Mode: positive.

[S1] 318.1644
m/z 318.165 [100][C13H24N3O6+ precursor]  244.166 [74][C11H22N3O3+]  300.171 [66]  286.166 [66]  201.123 [49][C9H17N2O3+]  173.128 [48][C8H17N2O2+]  227.118 [31]  255.113 [24]  181.096 [14][C9H13N2O2+]  129.101 [14][C6H13N2O+]  147.111 [13][C6H15N2O2+]  264.138 [12]  116.071 [12][C5H10NO2+]  301.166 [10]  148.062 [10]  283.108 [9]  245.098 [9]  199.146 [9][C10H19N2O2+].
Best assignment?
C13H24N3O6+; most likely C13H23N3O6 as [M+H]+. No structure assigned. This scan alone may not settle the call. (p = 0.82). RT 2.0 min.

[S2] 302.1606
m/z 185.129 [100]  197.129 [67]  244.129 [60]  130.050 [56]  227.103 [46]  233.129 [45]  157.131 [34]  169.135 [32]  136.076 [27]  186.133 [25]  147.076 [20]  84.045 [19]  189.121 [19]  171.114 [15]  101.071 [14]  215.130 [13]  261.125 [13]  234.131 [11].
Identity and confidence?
By mass alone: 101.071 C4H9N2O+. Candidate ion formulas, none certain: C15H20N5O2+ (83% of fragment height). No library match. RT 2.2 min.

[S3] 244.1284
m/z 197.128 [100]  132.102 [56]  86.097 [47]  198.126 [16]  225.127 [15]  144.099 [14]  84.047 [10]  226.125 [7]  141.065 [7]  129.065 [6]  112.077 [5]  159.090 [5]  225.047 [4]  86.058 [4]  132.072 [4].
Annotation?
Ion formula C10H18N3O4+; adduct and structure open. RT 2.3 min.

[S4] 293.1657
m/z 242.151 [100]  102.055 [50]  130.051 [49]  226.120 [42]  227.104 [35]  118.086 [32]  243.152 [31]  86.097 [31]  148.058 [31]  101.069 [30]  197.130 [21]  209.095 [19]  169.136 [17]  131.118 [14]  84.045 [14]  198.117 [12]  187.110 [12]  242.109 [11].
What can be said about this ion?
By mass alone: 118.086 C5H12NO2+, 102.055 C4H8NO2+, 101.069 C4H9N2O+, 86.097 C5H12N+, 84.045 C4H6NO+. Formula: undetermined. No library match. RT 2.4 min.

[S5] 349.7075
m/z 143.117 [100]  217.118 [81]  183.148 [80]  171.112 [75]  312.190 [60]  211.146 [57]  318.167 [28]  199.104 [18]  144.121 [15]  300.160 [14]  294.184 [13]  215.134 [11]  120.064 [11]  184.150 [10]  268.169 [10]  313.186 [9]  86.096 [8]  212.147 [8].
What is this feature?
By mass alone: 120.064 C4H10NO3+, 86.096 C5H12N+. Formula: undetermined. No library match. RT 2.4 min.

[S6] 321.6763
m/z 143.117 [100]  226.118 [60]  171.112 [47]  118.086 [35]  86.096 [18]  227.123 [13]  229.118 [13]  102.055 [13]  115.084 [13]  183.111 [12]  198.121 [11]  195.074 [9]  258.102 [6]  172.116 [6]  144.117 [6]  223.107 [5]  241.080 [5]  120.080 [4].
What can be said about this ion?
By mass alone: 118.086 C5H12NO2+, 102.055 C4H8NO2+, 86.096 C5H12N+. Formula: undetermined. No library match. RT 2.5 min.

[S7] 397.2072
m/z 229.154 [100][C11H21N2O3+]  351.201 [83][C17H27N4O4+]  284.198 [57][C14H26N3O3+]  397.209 [48][C18H29N4O6+ precursor]  183.150 [46][C10H19N2O+]  215.138 [40][C10H19N2O3+]  266.115 [30]  379.198 [25][C18H27N4O5+]  185.127 [24][C9H17N2O2+]  201.125 [21][C9H17N2O3+]  352.208 [13]  116.070 [12][C5H10NO2+]  86.096 [10][C5H12N+]  244.127 [9][C10H18N3O4+]  286.173 [8][C13H24N3O4+]  157.134 [8][C8H17N2O+]  171.109 [8]  230.156 [7].
Best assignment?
C18H29N4O6+; most likely C18H28N4O6 as [M+H]+. No structure assigned. (p = 0.86). RT 2.5 min.
Possible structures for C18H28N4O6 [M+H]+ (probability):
CCC(C)C(NC(=O)C1CCCN1C(=O)CNC(=O)C1CCC(=O)N1)C(=O)O (in silico), p=0.06
CC(C)CC(NC(=O)C1CCCN1C(=O)CNC(=O)C1CCC(=O)N1)C(=O)O (in silico), p=0.04
not listed, p=0.90

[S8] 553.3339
m/z 553.332 [100][C26H45N6O7+ precursor]  229.153 [41][C11H21N2O3+]  212.103 [16][C9H14N3O3+]  245.115 [14]  343.190 [12]  211.145 [12][C11H19N2O2+]  325.184 [11]  440.248 [11][C20H34N5O6+]  309.145 [10][C15H21N2O5+]  230.111 [10]  183.147 [10]  229.117 [9]  326.177 [7]  239.137 [6]  308.162 [6][C15H22N3O4+]  344.190 [6][C14H26N5O5+]  441.265 [5]  423.233 [5].
Best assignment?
C26H45N6O7+; most likely C26H44N6O7 as [M+H]+. No structure assigned. Likely class: Peptidomimetics. This scan alone may not settle the call. (p = 0.92). RT 2.7 min.

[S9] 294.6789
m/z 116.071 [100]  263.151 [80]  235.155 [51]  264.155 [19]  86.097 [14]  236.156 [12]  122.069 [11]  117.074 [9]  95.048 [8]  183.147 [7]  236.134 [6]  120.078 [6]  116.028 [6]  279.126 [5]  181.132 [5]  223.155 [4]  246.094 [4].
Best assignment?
By mass alone: 86.097 C5H12N+. Formula: undetermined. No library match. RT 2.8 min.

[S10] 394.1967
m/z 201.123 [100][C9H17N2O3+]  229.117 [87][C10H17N2O4+]  116.068 [20]  141.101 [17][C7H13N2O+]  394.194 [17][C19H28N3O6+ precursor]  263.106 [16][C18H15O2+]  166.088 [16][C9H12NO2+]  230.119 [14]  129.101 [13][C6H13N2O+]  245.110 [12][C10H17N2O5+]  86.091 [12]  110.069 [10][C5H8N3+]  229.080 [10][C9H13N2O5+]  331.169 [10][C18H23N2O4+]  202.129 [10]  148.063 [9]  183.103 [9][C10H15O3+]  244.128 [7][C10H18N3O4+].
Which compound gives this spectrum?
C19H28N3O6+; most likely C19H27N3O6 as [M+H]+. No structure assigned. This scan alone may not settle the call. (p = 0.74). RT 2.8 min.
Possible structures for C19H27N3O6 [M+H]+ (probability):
Asp-Leu-Phe, CC(C)CC(NC(=O)C(N)CC(=O)O)C(=O)NC(Cc1ccccc1)C(=O)O, p=0.07
Glu-Val-Phe, CC(C)C(NC(=O)C(N)CCC(=O)O)C(=O)NC(Cc1ccccc1)C(=O)O, p=0.07
Asp-Ile-Phe, CCC(C)C(NC(=O)C(N)CC(=O)O)C(=O)NC(Cc1ccccc1)C(=O)O, p=0.05
not listed, p=0.81

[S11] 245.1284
m/z 245.128 [100][C14H17N2O2+ precursor]  120.079 [13][C8H10N+]  217.121 [6]  169.081 [5]  172.111 [4][C12H14N+]  218.136 [4]  123.044 [4][C7H7O2+]  214.136 [4]  125.051 [4]  154.077 [3]  204.843 [1]  235.092 [1]  218.826 [1].
What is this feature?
[M+H]+ of C14H16N2O2; a weak lead is cyclo(L-Phe-D-Pro), O=C1NC(Cc2ccccc2)C(=O)N2CCCC12 or something close to it. Likely class: Carboxylic acids and derivatives. (p = 0.60). RT 2.9 min.
Possible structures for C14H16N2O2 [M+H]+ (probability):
cyclo(L-Phe-D-Pro), O=C1NC(Cc2ccccc2)C(=O)N2CCCC12, p=0.39
not listed, p=0.61

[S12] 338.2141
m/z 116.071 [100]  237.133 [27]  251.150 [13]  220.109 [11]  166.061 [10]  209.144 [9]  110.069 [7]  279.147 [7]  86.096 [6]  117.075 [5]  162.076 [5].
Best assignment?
By mass alone: 116.071 C5H10NO2+, 86.096 C5H12N+. Candidate ion formulas, none certain: C15H32NO7+ (70% of fragment height). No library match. RT 3.0 min.

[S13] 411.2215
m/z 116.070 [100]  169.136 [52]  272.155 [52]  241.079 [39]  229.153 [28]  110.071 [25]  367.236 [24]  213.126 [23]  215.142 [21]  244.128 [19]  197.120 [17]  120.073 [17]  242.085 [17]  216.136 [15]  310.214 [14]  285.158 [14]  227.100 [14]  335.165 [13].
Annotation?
By mass alone: 116.070 C5H10NO2+. Formula: undetermined. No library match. RT 3.3 min.

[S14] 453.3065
m/z 215.137 [100][C10H19N2O3+]  239.177 [19]  216.140 [18]  211.143 [16][C11H19N2O2+]  229.154 [15][C11H21N2O3+]  211.183 [14]  223.141 [10]  245.125 [10][C9H17N4O4+]  239.141 [10]  213.117 [9][C5H17N4O5+]  120.079 [9][C8H10N+]  116.072 [8]  235.114 [8]  224.160 [8][C8H22N3O4+]  321.154 [8]  438.157 [7]  247.107 [7][C13H15N2O3+]  291.114 [7].
Best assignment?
Tentative composition C23H41N4O5+. This scan alone may not settle the call. (p = 0.76). RT 3.3 min.

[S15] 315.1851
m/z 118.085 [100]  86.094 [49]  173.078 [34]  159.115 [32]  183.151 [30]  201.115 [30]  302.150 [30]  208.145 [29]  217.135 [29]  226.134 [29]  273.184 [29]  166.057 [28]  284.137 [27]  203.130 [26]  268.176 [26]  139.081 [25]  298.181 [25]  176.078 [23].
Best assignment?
By mass alone: 118.085 C5H12NO2+. Formula: undetermined. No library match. RT 3.4 min.

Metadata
Organism or sample type: Staphylococcus epidermidis
Instrument: maXis
Extract: methanol
Medium: Tryptic Soy Broth
Setting: healthy human skin isolate
Material: bacterial culture supernatant extract
Title: Staphylococcus healthy skin isolates
MassIVE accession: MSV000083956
